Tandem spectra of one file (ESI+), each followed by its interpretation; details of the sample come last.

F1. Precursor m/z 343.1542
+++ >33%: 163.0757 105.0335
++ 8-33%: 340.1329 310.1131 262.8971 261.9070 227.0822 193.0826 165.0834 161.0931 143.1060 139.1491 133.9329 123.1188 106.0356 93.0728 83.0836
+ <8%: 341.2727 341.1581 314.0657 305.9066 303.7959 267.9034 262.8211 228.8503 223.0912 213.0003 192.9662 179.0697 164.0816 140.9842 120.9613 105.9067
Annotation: Likely Di(propylene glycol) dibenzoate, CC(COCC(C)OC(=O)c1ccccc1)OC(=O)c1ccccc1 or a close isomer (C20H22O5, [M+H]+). Likely class: Benzene and substituted derivatives. (p = 0.75). RT 7.1 min.
Candidates for C20H22O5 [M+H]+, with the chance of each: Di(propylene glycol) dibenzoate, CC(COCC(C)OC(=O)c1ccccc1)OC(=O)c1ccccc1, p=42%; 2-(2-benzoyloxypropoxy)propyl benzoate, CC(COC(=O)c1ccccc1)OCC(C)OC(=O)c1ccccc1, p=25%; 3-(3-benzoyloxypropoxy)propyl benzoate, O=C(OCCCOCCCOC(=O)c1ccccc1)c1ccccc1, p=9%; 3-(2-benzoyloxypropoxy)propyl benzoate, CC(COCCCOC(=O)c1ccccc1)OC(=O)c1ccccc1, p=4%; other, p=20%

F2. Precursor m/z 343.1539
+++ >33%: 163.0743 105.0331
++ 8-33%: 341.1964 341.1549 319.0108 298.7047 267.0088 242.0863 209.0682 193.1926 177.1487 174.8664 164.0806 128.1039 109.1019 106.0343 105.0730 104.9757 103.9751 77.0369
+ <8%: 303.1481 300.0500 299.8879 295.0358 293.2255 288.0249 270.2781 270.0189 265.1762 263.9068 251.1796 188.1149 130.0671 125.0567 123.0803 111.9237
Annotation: Likely Di(propylene glycol) dibenzoate, CC(COCC(C)OC(=O)c1ccccc1)OC(=O)c1ccccc1 or a close isomer (C20H22O5, [M+H]+). Likely class: Benzene and substituted derivatives. (p = 0.75). RT 7.0 min.
Candidates for C20H22O5 [M+H]+, with the chance of each: Di(propylene glycol) dibenzoate, CC(COCC(C)OC(=O)c1ccccc1)OC(=O)c1ccccc1, p=43%; 3-(2-benzoyloxypropoxy)propyl benzoate, CC(COCCCOC(=O)c1ccccc1)OC(=O)c1ccccc1, p=12%; 2-(2-benzoyloxypropoxy)propyl benzoate, CC(COC(=O)c1ccccc1)OCC(C)OC(=O)c1ccccc1, p=11%; 3-(3-benzoyloxypropoxy)propyl benzoate, O=C(OCCCOCCCOC(=O)c1ccccc1)c1ccccc1, p=10%; other, p=24%

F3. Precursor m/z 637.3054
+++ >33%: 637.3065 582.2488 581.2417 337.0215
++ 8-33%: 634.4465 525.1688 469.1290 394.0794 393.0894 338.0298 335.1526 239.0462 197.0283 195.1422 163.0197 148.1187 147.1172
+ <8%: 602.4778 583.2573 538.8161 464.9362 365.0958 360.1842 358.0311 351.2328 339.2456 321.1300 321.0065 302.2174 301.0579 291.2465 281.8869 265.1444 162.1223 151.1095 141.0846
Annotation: Ion C33H51O8P2+, likely [M+H]+ of C33H50O8P2; structure open. This scan alone may not settle the call. (p = 0.74). RT 7.1 min.
Candidates for C33H50O8P2 [M+H]+, with the chance of each: CC(C)(C)c1ccc(OP2(=O)OCC3(CO2)COP(=O)(Oc2ccc(C(C)(C)C)cc2C(C)(C)C)OC3)c(C(C)(C)C)c1, p=35%; other, p=65%

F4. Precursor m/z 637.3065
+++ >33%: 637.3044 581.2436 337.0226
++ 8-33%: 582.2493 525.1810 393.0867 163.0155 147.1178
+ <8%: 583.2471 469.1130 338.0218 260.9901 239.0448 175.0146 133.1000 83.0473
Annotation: Ion formula probably C33H51O8P2+. (p = 0.58). RT 7.1 min.
Candidates for C33H50O8P2 [M+H]+, with the chance of each: CC(C)(C)c1ccc(OP2(=O)OCC3(CO2)COP(=O)(Oc2ccc(C(C)(C)C)cc2C(C)(C)C)OC3)c(C(C)(C)C)c1, p=47%; other, p=53%

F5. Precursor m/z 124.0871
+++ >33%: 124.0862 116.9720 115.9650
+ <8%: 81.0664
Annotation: Ion formula probably C6H10N3+. RT 7.2 min.

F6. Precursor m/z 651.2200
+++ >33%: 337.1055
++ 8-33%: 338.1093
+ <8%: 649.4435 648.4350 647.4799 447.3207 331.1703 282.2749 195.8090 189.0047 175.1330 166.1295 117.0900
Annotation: Ion formula probably C36H36NaO10+. (p = 0.60). RT 7.2 min.

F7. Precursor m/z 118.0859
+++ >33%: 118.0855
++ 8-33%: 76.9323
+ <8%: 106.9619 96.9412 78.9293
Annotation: Ion formula probably C5H12NO2+. This scan alone may not settle the call. RT 7.1 min.

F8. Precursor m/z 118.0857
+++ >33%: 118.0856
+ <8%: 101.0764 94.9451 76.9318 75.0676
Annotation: Likely inorganic or metal-containing ion. This scan alone may not settle the call. (p = 0.77). RT 7.1 min.

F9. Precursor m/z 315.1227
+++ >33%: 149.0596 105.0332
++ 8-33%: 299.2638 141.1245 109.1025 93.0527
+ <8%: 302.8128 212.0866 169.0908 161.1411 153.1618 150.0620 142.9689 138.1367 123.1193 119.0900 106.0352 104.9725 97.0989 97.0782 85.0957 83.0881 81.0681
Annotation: Tentatively Diethylene glycol dibenzoate, O=C(OCCOCCOC(=O)c1ccccc1)c1ccccc1 or a related isomer (C18H18O5, [M+H]+). (p = 0.58). RT 7.1 min.
Candidates for C18H18O5 [M+H]+, with the chance of each: Diethylene glycol dibenzoate, O=C(OCCOCCOC(=O)c1ccccc1)c1ccccc1, p=43%; other, p=57%

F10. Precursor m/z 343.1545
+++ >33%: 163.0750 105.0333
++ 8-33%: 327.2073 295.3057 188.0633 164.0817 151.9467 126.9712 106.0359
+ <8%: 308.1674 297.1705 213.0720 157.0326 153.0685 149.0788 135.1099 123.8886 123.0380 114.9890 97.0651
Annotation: Likely Di(propylene glycol) dibenzoate, CC(COCC(C)OC(=O)c1ccccc1)OC(=O)c1ccccc1 or a close isomer (C20H22O5, [M+H]+). Likely class: Benzene and substituted derivatives. (p = 0.86). RT 7.0 min.
Candidates for C20H22O5 [M+H]+, with the chance of each: Di(propylene glycol) dibenzoate, CC(COCC(C)OC(=O)c1ccccc1)OC(=O)c1ccccc1, p=29%; 2-(2-benzoyloxypropoxy)propyl benzoate, CC(COC(=O)c1ccccc1)OCC(C)OC(=O)c1ccccc1, p=15%; 3-(3-benzoyloxypropoxy)propyl benzoate, O=C(OCCCOCCCOC(=O)c1ccccc1)c1ccccc1, p=11%; 2-(1-benzoyloxypropan-2-yloxy)propyl benzoate, CC(COC(=O)c1ccccc1)OC(C)COC(=O)c1ccccc1, p=6%; other, p=39%

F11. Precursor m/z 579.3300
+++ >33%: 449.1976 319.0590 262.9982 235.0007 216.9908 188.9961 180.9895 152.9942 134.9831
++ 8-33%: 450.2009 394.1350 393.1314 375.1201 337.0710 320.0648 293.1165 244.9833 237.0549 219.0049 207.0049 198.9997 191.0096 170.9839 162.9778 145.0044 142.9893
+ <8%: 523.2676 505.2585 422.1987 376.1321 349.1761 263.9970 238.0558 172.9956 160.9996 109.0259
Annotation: Ion formula probably C28H52O10P+. (p = 0.67). RT 7.1 min.

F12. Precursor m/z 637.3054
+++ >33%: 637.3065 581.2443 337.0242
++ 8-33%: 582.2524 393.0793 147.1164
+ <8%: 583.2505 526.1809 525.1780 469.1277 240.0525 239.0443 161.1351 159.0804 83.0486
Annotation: Ion formula probably C33H51O8P2+. (p = 0.58). RT 7.1 min.
Candidates for C33H50O8P2 [M+H]+, with the chance of each: CC(C)(C)c1ccc(OP2(=O)OCC3(CO2)COP(=O)(Oc2ccc(C(C)(C)C)cc2C(C)(C)C)OC3)c(C(C)(C)C)c1, p=47%; other, p=53%

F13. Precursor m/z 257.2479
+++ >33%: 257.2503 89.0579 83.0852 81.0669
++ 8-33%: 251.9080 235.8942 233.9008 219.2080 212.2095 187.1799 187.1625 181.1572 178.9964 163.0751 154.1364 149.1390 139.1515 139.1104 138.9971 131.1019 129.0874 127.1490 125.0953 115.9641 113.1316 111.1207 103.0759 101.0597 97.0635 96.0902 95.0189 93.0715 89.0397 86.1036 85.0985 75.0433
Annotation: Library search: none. No formula scored well. Low-mass fragments fit 101.0597 C5H9O2+, 83.0852 C6H11+. RT 7.2 min.

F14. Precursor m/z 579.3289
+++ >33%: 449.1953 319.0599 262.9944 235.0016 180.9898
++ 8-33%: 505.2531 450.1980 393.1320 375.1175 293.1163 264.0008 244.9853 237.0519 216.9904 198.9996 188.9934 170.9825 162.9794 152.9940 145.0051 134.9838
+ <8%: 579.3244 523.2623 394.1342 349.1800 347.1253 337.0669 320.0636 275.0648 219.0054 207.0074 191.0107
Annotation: Ion formula probably C28H52O10P+. (p = 0.67). RT 7.1 min.

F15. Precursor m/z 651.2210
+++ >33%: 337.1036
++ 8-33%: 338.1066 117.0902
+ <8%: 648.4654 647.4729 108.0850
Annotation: Ion formula probably C36H36NaO10+. (p = 0.83). RT 7.2 min.

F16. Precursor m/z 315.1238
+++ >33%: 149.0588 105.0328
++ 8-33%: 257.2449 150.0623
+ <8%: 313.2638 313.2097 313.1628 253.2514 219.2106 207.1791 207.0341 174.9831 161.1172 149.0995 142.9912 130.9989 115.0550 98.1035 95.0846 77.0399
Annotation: Likely Diethylene glycol dibenzoate, O=C(OCCOCCOC(=O)c1ccccc1)c1ccccc1 or a close isomer (C18H18O5, [M+H]+). (p = 0.84). RT 7.2 min.
Candidates for C18H18O5 [M+H]+, with the chance of each: Diethylene glycol dibenzoate, O=C(OCCOCCOC(=O)c1ccccc1)c1ccccc1, p=42%; other, p=58%

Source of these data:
Sample origin: Homo sapiens
Instrument: maXis
Study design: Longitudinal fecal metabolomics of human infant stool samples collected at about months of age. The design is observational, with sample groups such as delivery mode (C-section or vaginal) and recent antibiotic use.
Sample: clinical group: born by C-section; material: stool; extract: 90% EtOH; treatment: antibiotic use within <1 week
Data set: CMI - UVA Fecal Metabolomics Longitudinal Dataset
